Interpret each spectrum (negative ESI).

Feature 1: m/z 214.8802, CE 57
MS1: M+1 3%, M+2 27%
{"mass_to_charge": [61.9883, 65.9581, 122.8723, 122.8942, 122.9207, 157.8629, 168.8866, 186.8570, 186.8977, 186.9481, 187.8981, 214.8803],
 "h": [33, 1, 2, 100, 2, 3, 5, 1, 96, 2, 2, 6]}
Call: Reads as inorganic or metal-containing ion. Estimated probability 0.80. Elutes at 2.7 min.

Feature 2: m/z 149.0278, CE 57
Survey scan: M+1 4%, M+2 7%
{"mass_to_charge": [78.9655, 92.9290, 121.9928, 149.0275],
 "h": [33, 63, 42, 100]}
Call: Best ion formula, uncertain: C5H9O3S-. A better scan would help confirm this. Much of the strong signal is not assigned to this ion. Elutes at 2.7 min.

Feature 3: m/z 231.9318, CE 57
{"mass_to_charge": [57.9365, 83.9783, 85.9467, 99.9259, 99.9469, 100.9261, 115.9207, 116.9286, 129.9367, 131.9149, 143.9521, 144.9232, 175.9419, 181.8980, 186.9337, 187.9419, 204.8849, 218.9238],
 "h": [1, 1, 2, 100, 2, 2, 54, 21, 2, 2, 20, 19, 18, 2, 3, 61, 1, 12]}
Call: Reads as inorganic or metal-containing ion. Estimated probability 0.80. Elutes at 2.7 min.

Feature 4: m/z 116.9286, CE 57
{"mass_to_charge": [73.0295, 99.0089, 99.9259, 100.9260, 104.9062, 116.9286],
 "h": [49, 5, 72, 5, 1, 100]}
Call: No formula scored well. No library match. The spectrum may be mixed. Elutes at 2.7 min.

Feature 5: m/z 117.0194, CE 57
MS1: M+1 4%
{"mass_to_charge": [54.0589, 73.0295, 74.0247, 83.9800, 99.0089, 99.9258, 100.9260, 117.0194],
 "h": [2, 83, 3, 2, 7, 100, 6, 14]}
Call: Likely Succinic acid, O=C(O)CCC(=O)O (C4H6O4, [M-H]-). Elutes at 2.7 min.

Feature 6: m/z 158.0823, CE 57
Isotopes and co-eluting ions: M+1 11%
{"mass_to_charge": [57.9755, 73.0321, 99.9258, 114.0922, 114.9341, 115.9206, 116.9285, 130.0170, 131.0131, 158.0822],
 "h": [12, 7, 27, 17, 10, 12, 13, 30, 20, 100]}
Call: Reads as inorganic or metal-containing ion. A better scan would help confirm this. Estimated probability 0.78. Elutes at 2.8 min.

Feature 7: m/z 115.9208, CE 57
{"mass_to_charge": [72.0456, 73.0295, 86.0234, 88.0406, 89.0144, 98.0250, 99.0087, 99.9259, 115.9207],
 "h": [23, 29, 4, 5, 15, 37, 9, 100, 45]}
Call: No formula scored well. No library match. The spectrum may be mixed. Elutes at 2.7 min.

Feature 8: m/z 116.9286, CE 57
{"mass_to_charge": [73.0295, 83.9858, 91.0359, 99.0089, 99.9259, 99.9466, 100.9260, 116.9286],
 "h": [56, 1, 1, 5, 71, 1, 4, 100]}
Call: No formula scored well. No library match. The spectrum may be mixed. Elutes at 2.8 min.

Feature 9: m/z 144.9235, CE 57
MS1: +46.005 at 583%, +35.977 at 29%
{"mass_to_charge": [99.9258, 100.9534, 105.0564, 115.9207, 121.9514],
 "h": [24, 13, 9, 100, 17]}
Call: Reads as inorganic or metal-containing ion. Estimated probability 0.80. Elutes at 2.8 min.

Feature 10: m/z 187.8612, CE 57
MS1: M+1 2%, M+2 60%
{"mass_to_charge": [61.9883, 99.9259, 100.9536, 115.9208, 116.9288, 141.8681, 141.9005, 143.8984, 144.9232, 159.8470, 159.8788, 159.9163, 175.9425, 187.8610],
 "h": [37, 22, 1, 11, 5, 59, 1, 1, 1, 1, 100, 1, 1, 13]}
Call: Reads as inorganic or metal-containing ion. Estimated probability 0.80. Elutes at 2.7 min.

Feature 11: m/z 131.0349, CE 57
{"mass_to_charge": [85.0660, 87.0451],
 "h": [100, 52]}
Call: Ion C5H7O4-, likely [M-H]- of C5H8O4; structure open. The spectrum may be mixed. Elutes at 2.7 min.

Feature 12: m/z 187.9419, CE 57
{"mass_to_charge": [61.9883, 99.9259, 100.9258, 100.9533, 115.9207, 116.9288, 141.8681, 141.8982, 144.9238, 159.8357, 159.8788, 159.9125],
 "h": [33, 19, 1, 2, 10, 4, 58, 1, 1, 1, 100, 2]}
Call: Reads as inorganic or metal-containing ion. Estimated probability 0.80. The spectrum may be mixed. Elutes at 2.7 min.

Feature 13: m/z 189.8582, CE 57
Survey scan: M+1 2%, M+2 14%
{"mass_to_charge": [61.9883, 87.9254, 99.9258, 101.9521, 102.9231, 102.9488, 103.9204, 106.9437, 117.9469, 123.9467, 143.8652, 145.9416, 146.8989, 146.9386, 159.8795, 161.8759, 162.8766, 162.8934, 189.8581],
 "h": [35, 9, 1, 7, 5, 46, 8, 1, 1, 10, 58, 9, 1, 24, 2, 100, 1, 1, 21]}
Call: Reads as inorganic or metal-containing ion. Estimated probability 0.80. Elutes at 2.7 min.

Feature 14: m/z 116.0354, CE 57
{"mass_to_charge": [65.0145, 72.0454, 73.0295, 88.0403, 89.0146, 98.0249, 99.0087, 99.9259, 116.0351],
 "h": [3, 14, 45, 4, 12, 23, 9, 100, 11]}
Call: The ion is C4H6NO3-. The spectrum may be mixed. Elutes at 2.8 min.

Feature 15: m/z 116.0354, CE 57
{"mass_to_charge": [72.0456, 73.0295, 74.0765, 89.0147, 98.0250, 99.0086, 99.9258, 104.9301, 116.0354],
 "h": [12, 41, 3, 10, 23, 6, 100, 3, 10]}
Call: The ion is C4H6NO3-. The spectrum may be mixed. Elutes at 2.7 min.

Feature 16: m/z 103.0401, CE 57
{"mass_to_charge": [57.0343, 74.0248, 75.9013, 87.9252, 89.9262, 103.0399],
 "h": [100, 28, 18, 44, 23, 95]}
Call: The ion is C4H7O3-. The spectrum may be mixed. Elutes at 2.7 min.

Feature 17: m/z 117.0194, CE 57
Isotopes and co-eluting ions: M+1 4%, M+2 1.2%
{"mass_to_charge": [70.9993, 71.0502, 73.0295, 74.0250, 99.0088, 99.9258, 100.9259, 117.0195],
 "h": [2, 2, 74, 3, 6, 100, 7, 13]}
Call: Likely Succinic acid, O=C(O)CCC(=O)O (C4H6O4, [M-H]-). Elutes at 2.8 min.

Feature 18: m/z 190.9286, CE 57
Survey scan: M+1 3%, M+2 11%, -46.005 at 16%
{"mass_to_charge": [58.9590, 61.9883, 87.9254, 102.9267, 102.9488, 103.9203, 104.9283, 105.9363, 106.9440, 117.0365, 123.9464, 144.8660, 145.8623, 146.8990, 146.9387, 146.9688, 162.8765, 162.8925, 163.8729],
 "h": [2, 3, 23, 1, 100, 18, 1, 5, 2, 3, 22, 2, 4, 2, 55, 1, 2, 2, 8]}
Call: Reads as inorganic or metal-containing ion. Estimated probability 0.80. Elutes at 2.7 min.

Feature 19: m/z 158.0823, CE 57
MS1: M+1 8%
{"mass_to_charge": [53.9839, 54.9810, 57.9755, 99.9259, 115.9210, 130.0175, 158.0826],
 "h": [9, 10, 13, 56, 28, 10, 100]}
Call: Reads as inorganic or metal-containing ion. A better scan would help confirm this. Estimated probability 0.78. Elutes at 2.7 min.

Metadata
Organism listed for the study: Eggerthella lenta
Instrument: Thermo Q Exactive HF hybrid Orbitrap
This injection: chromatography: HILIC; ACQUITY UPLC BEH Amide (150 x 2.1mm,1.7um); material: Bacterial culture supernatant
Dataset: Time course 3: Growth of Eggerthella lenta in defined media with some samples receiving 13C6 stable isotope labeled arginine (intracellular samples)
